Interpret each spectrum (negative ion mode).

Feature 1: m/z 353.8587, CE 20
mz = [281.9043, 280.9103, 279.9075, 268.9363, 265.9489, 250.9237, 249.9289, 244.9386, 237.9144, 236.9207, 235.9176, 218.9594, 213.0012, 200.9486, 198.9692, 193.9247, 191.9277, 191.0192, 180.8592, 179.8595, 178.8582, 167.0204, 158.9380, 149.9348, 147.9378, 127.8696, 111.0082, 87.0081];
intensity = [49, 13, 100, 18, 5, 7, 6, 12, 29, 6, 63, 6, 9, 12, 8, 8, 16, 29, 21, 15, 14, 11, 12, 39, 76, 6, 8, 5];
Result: Likely inorganic or metal-containing ion. (p = 0.80).

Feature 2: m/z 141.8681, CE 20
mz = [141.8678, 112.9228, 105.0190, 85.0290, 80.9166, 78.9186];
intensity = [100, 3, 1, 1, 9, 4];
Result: Likely inorganic or metal-containing ion. (p = 0.65).

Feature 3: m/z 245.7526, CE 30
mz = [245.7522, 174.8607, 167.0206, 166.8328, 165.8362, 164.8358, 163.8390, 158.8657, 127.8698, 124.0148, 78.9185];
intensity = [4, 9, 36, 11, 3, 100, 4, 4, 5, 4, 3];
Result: Likely inorganic or metal-containing ion. (p = 0.80).

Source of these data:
Study organism: Homo sapiens
Project: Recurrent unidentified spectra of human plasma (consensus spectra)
